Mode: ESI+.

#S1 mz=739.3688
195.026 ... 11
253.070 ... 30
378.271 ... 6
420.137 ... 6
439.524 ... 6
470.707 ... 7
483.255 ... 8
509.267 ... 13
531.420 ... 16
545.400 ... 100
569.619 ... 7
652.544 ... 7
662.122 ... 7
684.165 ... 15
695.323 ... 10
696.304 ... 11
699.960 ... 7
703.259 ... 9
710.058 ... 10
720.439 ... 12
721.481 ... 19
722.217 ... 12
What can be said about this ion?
Ranked ion formulas (unconfirmed): C43H55N4O3S2+ 0.12. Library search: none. It comes off at 14.2 min.

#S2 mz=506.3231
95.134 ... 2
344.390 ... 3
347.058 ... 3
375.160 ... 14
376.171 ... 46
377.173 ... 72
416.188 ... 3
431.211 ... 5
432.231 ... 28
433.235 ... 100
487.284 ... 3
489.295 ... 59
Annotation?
Precursor loses NH3 to 489.295. Ranked ion formulas (unconfirmed): C25H49NO7P+ 0.79. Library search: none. It comes off at 14.4 min.

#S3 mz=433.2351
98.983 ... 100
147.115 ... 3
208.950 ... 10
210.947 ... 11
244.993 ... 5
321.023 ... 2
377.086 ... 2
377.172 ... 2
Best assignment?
Ranked ion formulas (unconfirmed): C24H34KN4O+ 0.57. Top candidate: [M+K]+ of C24H34N4O. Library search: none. It comes off at 14.6 min.

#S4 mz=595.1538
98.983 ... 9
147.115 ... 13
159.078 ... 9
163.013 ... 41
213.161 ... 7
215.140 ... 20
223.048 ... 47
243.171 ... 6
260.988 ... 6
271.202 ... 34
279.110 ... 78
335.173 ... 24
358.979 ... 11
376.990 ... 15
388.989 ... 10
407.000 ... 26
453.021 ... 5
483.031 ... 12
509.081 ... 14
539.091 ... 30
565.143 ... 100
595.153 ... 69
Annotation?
Precursor loses CH2O to 565.143, C4H8 to 539.091. Formula: undetermined. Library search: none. It comes off at 15.0 min.

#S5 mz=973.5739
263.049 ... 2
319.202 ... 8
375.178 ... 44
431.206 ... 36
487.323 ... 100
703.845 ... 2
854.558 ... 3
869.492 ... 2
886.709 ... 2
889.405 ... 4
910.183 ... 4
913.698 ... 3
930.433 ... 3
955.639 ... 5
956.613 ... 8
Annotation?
Best ion formula, uncertain: C54H82N2NaO12+. It comes off at 15.1 min.

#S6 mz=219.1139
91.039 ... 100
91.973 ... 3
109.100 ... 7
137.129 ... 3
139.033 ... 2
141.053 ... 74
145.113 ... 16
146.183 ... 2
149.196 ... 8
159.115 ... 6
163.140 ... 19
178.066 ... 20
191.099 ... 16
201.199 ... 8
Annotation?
Precursor loses C2H2O3 to 145.113. Formula: undetermined. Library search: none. It comes off at 15.2 min.

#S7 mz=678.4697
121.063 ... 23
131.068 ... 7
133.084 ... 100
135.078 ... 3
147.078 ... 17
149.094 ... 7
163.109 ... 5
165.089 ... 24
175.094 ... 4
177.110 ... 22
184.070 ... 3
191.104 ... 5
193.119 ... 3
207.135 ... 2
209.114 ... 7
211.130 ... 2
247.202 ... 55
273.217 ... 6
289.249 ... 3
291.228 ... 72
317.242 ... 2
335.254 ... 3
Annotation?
Best ion formula, uncertain: C35H69NO9P+. This spectrum alone may not be enough to confirm it. Much of the strong signal is not assigned to this ion. It comes off at 15.3 min.

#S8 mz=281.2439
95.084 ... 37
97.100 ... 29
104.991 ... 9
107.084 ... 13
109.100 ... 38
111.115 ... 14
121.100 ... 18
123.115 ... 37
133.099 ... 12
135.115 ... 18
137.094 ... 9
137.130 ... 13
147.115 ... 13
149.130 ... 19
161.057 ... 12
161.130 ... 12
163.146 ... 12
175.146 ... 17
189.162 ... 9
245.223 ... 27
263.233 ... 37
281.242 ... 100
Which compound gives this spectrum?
Precursor loses H2O to 263.233, 2 H2O to 245.223. Formula: undetermined. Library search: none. It comes off at 15.5 min.

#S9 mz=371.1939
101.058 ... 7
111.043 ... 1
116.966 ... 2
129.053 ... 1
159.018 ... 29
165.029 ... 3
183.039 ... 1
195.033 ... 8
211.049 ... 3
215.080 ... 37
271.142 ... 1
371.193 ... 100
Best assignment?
Reads as metal adduct ion. It comes off at 15.7 min.

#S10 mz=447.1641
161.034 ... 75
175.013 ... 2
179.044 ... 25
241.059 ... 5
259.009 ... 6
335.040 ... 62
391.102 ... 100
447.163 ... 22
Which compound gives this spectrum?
Precursor loses C4H8 to 391.102. Ranked ion formulas (unconfirmed): C22H24N4NaO5+ 0.14. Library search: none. It comes off at 15.8 min.

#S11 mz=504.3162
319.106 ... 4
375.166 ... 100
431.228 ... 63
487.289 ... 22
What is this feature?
Precursor loses NH3 to 487.289. Ranked ion formulas (unconfirmed): C25H46NO9+ 0.88. Top candidate: [M+NH4]+ of C25H42O9. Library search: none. It comes off at 16.0 min.

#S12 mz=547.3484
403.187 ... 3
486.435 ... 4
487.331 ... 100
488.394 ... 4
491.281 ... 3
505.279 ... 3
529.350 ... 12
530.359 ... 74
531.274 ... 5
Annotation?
Best ion formula, uncertain: C25H53N2NaO7P+. This ion alone may not settle the call. It comes off at 16.1 min.

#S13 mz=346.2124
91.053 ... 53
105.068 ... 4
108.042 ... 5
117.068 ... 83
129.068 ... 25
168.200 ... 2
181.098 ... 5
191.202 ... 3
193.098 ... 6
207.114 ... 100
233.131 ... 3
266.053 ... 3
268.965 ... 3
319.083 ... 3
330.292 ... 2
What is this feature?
Best ion formula, uncertain: C19H28N3O3+. It comes off at 16.2 min.

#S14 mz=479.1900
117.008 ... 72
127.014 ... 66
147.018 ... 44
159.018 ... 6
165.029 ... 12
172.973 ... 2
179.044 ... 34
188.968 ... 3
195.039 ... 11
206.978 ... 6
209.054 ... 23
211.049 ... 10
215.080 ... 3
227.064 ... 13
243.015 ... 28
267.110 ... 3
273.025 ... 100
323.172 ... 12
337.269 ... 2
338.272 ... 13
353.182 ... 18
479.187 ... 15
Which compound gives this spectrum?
Likely calcium adduct ion: CaC18H35N2O10+. It comes off at 16.5 min.

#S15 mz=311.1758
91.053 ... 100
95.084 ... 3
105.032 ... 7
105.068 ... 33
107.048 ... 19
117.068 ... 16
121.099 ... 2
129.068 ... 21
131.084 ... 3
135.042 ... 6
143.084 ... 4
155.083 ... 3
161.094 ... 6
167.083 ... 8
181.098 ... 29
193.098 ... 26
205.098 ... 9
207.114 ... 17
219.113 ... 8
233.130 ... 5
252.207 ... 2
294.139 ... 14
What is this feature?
Best ion formula, uncertain: C19H23N2O2+. A better scan would help confirm this. It comes off at 16.6 min.

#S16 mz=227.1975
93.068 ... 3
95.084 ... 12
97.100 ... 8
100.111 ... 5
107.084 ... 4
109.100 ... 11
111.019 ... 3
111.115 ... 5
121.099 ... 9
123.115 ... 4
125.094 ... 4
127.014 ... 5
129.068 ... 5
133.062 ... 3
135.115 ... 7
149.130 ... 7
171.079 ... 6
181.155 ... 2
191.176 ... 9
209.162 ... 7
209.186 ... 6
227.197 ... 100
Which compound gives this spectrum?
Precursor loses H2O to 209.186, 2 H2O to 191.176, C2H6O to 181.155. Formula: undetermined. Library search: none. It comes off at 16.8 min.

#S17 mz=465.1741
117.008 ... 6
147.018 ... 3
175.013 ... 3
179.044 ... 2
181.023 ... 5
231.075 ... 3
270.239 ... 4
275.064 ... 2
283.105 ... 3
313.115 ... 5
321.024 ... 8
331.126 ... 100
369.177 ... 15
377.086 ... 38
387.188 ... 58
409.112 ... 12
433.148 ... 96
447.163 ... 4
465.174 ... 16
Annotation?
Precursor loses CH4O to 433.148, C4H8 to 409.112. Formula: undetermined. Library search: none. It comes off at 16.9 min.

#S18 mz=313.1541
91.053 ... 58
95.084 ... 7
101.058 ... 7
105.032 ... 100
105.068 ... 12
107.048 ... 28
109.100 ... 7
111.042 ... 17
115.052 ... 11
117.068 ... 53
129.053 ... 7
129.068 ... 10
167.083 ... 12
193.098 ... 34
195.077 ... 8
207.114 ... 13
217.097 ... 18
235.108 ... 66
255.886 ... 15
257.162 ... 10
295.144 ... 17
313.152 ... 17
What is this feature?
Precursor loses H2O to 295.144, C6H6 to 235.108. Formula: undetermined. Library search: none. It comes off at 17.1 min.

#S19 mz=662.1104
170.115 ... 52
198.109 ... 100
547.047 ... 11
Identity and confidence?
Ranked ion formulas (unconfirmed): C23H30NNaO18P+ 0.10. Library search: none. It comes off at 17.2 min.

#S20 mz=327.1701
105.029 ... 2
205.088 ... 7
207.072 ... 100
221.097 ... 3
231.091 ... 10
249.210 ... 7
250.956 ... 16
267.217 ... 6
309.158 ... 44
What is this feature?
Precursor loses H2O to 309.158. Best ion formula, uncertain: C19H23N2O3+. A better scan would help confirm this. Much of the strong signal is not assigned to this ion. It comes off at 17.3 min.

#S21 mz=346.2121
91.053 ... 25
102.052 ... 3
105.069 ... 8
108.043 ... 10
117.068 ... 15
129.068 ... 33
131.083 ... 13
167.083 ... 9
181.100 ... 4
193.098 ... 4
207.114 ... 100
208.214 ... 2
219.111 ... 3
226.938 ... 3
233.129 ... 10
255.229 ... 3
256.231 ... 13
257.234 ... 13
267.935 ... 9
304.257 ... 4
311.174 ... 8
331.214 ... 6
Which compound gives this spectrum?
Best ion formula, uncertain: C19H28N3O3+. It comes off at 17.3 min.

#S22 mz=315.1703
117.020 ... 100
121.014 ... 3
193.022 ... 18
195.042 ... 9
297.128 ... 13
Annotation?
Ranked ion formulas (unconfirmed): C18H23N2O3+ 0.19. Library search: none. It comes off at 17.4 min.

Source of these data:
Organism: Homo sapiens
Acquired on: LTQ Orbitrap Velos
Study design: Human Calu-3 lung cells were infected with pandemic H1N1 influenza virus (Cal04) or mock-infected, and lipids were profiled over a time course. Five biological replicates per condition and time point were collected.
Treatment: pandemic H1N1 influenza virus (Cal04)
Extract: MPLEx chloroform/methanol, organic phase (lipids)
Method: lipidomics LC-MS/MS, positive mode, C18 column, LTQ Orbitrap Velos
Time: 36 h
Strain: Calu-3
Material: cultured lung cells, lipid extract
Data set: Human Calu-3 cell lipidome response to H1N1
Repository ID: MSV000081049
